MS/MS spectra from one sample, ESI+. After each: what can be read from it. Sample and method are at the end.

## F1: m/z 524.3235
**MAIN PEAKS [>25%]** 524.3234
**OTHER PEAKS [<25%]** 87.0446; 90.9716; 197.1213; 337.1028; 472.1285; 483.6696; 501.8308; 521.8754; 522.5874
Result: By mass alone: 87.0446 C4H7O2+. Elutes at 7.5 min.

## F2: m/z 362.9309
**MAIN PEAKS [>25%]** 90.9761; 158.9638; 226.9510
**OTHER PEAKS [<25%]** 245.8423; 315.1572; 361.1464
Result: Likely inorganic or metal-containing ion. Confidence 0.80. Elutes at 9.4 min.

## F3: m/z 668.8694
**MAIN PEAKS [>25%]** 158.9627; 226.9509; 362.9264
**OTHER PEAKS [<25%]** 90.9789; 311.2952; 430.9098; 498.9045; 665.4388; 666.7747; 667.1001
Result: Likely inorganic or metal-containing ion. Confidence 0.65. Elutes at 11.0 min.

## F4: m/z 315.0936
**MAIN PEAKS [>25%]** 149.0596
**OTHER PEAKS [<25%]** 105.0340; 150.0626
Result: Tentative formulas, best first: C11H15N4O7+ (score 0.36, explains 73%). Elutes at 1.2 min.

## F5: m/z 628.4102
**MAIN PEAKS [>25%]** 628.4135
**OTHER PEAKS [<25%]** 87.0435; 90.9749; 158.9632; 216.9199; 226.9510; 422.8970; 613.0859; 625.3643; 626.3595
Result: By mass alone: 87.0435 C4H7O2+. Elutes at 9.7 min.

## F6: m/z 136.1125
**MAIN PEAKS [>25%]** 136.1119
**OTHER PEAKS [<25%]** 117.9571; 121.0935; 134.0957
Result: Best ion formula, uncertain: C9H14N+. Elutes at 7.4 min.

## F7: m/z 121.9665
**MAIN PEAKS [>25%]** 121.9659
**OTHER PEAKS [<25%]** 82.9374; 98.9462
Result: Likely inorganic or metal-containing ion. Confidence 0.80. Elutes at 10.8 min.

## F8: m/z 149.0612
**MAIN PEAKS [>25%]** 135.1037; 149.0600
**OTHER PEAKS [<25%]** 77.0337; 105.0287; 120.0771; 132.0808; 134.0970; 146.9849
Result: No confident match or formula. Elutes at 5.5 min.

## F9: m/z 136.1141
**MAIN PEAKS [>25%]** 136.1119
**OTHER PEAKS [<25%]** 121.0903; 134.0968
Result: Best ion formula, uncertain: C9H14N+. Elutes at 7.5 min.

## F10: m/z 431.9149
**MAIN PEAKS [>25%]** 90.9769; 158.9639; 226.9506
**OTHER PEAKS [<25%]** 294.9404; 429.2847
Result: Likely inorganic or metal-containing ion. Confidence 0.80. Elutes at 10.7 min.

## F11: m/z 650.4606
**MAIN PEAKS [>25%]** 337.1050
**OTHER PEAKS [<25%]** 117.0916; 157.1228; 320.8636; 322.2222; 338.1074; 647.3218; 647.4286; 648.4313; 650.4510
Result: By mass alone: 157.1228 C9H17O2+, 117.0916 C6H13O2+. Elutes at 8.6 min.

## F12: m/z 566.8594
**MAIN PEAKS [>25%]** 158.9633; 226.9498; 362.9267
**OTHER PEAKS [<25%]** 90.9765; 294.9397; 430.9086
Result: Likely inorganic or metal-containing ion. Confidence 0.80. Elutes at 10.7 min.

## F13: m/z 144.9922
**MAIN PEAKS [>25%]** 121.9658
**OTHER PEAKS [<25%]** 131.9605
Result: Likely inorganic or metal-containing ion. Confidence 0.80. Elutes at 10.9 min.

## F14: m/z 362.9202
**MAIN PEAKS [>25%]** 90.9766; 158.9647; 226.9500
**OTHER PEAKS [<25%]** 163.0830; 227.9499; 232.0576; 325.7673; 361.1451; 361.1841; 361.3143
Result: Likely inorganic or metal-containing ion. Confidence 0.80. Elutes at 8.8 min.

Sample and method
Acquired on: maXis
Run details: run type: blank
Dataset: Danone fermentation study
